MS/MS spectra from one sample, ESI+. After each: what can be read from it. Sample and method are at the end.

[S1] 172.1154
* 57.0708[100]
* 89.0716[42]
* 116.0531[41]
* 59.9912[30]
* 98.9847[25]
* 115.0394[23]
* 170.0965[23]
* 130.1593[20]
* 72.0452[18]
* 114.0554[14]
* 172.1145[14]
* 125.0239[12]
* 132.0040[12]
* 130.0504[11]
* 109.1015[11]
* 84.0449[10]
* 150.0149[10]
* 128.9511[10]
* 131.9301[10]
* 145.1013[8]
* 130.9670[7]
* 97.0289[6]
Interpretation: Ion C9H18NS+, likely [M+H]+ of C9H17NS; structure open. Retention time: 6.3 min.

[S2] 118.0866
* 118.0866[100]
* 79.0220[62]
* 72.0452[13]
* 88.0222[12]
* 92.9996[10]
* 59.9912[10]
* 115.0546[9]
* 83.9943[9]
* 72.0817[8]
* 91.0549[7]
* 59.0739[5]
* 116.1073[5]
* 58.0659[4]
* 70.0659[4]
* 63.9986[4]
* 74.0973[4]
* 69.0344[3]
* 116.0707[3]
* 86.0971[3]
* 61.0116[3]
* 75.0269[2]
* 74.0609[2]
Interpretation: Tentative composition C5H12NO2+. Retention time: 6.3 min.

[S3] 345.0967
* 345.0969[100] <precursor>
* 330.0734[47] <C17H14O7+•>
* 331.0769[9]
* 85.0291[4] <C4H5O2+>
* 89.0605[3] <C4H9O2+>
* 103.0395[3] <C4H7O3+>
* 329.0667[2]
* 69.0342[1]
* 312.0629[1]
* 133.0860[1]
* 86.0970[1]
* 145.0498[1]
* 127.0393[1]
* 97.0289[1]
* 129.0547[1]
* 163.0751[1]
* 117.0549[1]
* 149.0446[1]
* 128.1073[1]
* 100.0761[1]
* 111.0444[1]
* 95.0861[1]
Interpretation: Likely Eupatilin, COc1ccc(-c2cc(=O)c3c(O)c(OC)c(O)cc3o2)cc1OC or a close isomer (C18H16O7, [M+H]+). Likely class: Flavonoids. Retention time: 6.3 min.
Chance of each structure for C18H16O7 [M+H]+: Eupatilin, COc1ccc(-c2cc(=O)c3c(O)c(OC)c(O)cc3o2)cc1OC (24%); Cirsilineol, COc1cc(-c2cc(=O)c3c(O)c(OC)c(OC)cc3o2)ccc1O (4%); something else (72%)

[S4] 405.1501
* 126.0552[100] <C6H8NO2+>
* 138.0551[31] <C7H8NO2+>
* 202.0714[25] <C8H12NO5+>
* 155.0104[21]
* 84.0450[16] <C4H6NO+>
* 144.0656[9] <C6H10NO3+>
* 186.0762[6] <C8H12NO4+>
* 127.0587[6]
* 244.1185[6] <C11H18NO5+ (C5H7NO5 lost)>
* 57.0708[5] <C4H9+>
* 109.1017[5] <C8H13+>
* 81.0705[5] <C6H9+>
* 95.0859[5] <C7H11+>
* 284.2663[5]
* 98.9846[4]
* 83.0862[4] <C6H11+>
* 86.0970[4]
* 69.0707[4]
* 149.0236[3]
* 71.0863[3]
* 135.1170[3]
* 112.0506[3]
Interpretation: Tentative composition C16H25N2O10+. Retention time: 6.4 min.
Chance of each structure: CC(=O)NC1=CC(OC2OC(CO)C(O)C(O)C2NC(C)=O)C(CO)OC1=O as [M+H]+ (9%); CC(=O)NC1=C(O)C(OC2OC(CO)C(O)=C(O)C2NC(C)=O)C(CO)OC1 as [M+H]+ (5%); N,N'-diacetylchitobiono-1,5-lactone, CC(=O)NC1C(=O)OC(CO)C(OC2OC(CO)C(O)C(O)C2NC(C)=O)C1O as [M+H-H2O]+ (3%); something else (83%)

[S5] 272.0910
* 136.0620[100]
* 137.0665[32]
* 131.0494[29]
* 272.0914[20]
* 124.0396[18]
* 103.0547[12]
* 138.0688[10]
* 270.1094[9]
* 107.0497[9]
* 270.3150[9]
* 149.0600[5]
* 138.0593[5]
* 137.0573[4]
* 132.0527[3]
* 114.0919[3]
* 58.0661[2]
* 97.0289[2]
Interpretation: Low-mass fragments fit 136.0620 C5H6N5+, 124.0396 C6H6NO2+, 107.0497 C7H7O+, 103.0547 C8H7+. Commonly read as 136.0620 (protonated adenine), though other structures fit. Retention time: 6.4 min.

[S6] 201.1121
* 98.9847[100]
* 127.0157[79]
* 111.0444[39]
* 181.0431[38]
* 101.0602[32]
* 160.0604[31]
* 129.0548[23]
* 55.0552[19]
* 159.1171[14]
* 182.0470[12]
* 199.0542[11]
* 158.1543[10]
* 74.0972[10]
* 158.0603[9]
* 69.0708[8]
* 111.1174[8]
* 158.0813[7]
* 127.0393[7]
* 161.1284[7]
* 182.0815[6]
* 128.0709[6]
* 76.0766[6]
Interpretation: Tentative composition C10H17O4+. Much of the strong signal is not assigned to this ion. Retention time: 6.3 min.

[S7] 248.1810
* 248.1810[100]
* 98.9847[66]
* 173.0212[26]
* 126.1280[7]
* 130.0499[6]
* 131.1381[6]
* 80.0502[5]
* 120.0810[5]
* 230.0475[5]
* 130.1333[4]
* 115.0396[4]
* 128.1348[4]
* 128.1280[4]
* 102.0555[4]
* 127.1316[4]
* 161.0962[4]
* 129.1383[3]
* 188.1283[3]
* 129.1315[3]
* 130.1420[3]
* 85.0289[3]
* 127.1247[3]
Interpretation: Low-mass fragments fit 126.1280 C8H16N+. Retention time: 6.4 min.

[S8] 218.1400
* 150.0776[100] <C6H8N5+ (C5H8 lost)>
* 162.0776[61] <C7H8N5+ (C4H8 lost)>
* 189.0874[19]
* 102.0555[18]
* 218.1401[16] <precursor>
* 160.0606[15]
* 69.0707[13] <C5H9+ (C6H7N5 lost)>
* 202.0709[8]
* 129.0699[7]
* 151.0814[6]
* 143.0818[6]
* 145.1018[5]
* 201.1272[4]
* 72.0815[4]
* 173.1321[3]
* 142.0499[3]
* 155.0703[3]
* 159.1167[3]
* 70.0658[3]
* 203.1432[3]
* 134.9544[3]
* 163.0809[3]
Interpretation: Tentative composition C11H16N5+. The call may need more than this one scan. Retention time: 6.3 min.
Chance of each structure for C11H15N5 [M+H]+: 9-methyl-N-(3-methylbut-2-enyl)purin-6-amine, CC(C)=CCNc1ncnc2c1ncn2C (27%); CC(C)=CCNc1ncnc2c1cnn2C (13%); N-methyl-N-(3-methylbut-2-enyl)-7H-purin-6-amine, CC(C)=CCN(C)c1ncnc2nc[nH]c12 (3%); something else (57%)

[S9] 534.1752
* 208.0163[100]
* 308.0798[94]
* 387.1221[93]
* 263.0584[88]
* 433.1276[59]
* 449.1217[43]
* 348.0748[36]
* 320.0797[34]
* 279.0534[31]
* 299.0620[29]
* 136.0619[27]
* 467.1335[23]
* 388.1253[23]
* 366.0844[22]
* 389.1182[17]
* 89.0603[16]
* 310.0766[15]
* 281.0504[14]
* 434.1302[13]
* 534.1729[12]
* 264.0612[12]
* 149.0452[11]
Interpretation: Low-mass fragments fit 149.0452 C5H9O5+, 136.0619 C5H6N5+, 89.0603 C4H9O2+. Commonly read as 136.0619 (protonated adenine), 89.0603 (polyethylene glycol unit), though other structures fit. Retention time: 6.3 min.

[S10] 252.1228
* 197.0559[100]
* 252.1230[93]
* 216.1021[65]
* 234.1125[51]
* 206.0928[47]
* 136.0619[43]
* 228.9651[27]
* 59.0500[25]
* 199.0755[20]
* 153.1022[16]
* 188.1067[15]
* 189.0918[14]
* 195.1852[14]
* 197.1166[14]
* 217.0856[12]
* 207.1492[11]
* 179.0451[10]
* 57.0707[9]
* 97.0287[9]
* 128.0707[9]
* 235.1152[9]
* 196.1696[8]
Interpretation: Tentative composition C13H18NO4+. The call may need more than this one scan. Retention time: 6.4 min.

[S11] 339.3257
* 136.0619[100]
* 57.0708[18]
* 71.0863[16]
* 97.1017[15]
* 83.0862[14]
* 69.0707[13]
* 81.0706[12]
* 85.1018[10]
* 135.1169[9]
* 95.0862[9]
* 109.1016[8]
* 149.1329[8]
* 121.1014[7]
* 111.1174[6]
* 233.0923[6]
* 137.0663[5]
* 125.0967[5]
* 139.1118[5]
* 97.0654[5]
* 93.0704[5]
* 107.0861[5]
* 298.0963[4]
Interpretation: The ion is C22H43O2+. Much of the strong signal is not assigned to this ion. Retention time: 6.3 min.

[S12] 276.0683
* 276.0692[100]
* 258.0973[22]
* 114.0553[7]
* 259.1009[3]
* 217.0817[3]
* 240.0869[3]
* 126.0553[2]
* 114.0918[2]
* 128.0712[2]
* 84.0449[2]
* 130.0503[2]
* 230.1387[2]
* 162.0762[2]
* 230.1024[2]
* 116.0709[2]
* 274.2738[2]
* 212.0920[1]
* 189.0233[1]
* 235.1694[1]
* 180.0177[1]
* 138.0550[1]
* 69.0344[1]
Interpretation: Low-mass fragments fit 162.0762 C6H12NO4+, 138.0550 C7H8NO2+, 130.0503 C5H8NO3+, 126.0553 C6H8NO2+, 116.0709 C5H10NO2+, 114.0553 C5H8NO2+, 84.0449 C4H6NO+. Retention time: 6.4 min.

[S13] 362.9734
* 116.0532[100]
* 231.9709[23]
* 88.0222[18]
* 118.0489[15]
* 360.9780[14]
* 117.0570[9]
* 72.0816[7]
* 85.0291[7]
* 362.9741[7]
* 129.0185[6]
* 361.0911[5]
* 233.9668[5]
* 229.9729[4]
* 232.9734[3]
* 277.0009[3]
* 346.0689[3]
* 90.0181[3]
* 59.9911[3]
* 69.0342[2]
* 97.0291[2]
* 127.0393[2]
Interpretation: Low-mass fragments fit 129.0185 C5H5O4+, 85.0291 C4H5O2+. Retention time: 6.3 min.

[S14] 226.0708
* 226.0714[100] <precursor>
* 87.0447[74] <C4H7O2+ (C6H5NO3 lost)>
* 140.0344[61] <C6H6NO3+ (C4H6O2 lost)>
* 208.0603[22] <C10H10NO4+ (H2O lost)>
* 199.0872[17]
* 70.0660[12] <C4H8N+ (C6H4O5 lost)>
* 155.9749[12]
* 180.1747[11]
* 141.9588[11]
* 95.0863[10] <C7H11+ (C3HNO5 lost)>
* 122.0242[9] <C6H4NO2+ (C4H8O3 lost)>
* 164.1072[9]
* 81.0707[9] <C6H9+ (C4H3NO5 lost)>
* 210.1127[8]
* 107.0861[8] <C8H11+ (C2HNO5 lost)>
* 121.1014[8]
* 224.1290[8]
* 93.0706[8] <C7H9+ (C3H3NO5 lost)>
* 113.9641[7]
* 209.0711[7]
* 178.0729[7]
* 105.0706[7] <C8H9+ (C2H3NO5 lost)>
Interpretation: Tentative composition C10H12NO5+. Retention time: 6.2 min.

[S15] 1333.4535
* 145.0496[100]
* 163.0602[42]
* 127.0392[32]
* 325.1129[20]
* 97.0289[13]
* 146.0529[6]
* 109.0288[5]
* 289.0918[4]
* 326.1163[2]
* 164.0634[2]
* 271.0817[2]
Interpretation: Low-mass fragments fit 145.0496 C6H9O4+, 127.0392 C6H7O3+, 97.0289 C5H5O2+. Retention time: 6.4 min.

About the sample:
Organism: Streptomyces nojiriensis
Acquired on: Q Exactive HF
Genotype: wild type
Genome: CP071139
Strain: JCM 3382
Material: culture extract
Study: LC-MS/MS analaysis of Streptomyces nojiriensis JCM 3382 for secondary metabolite screening
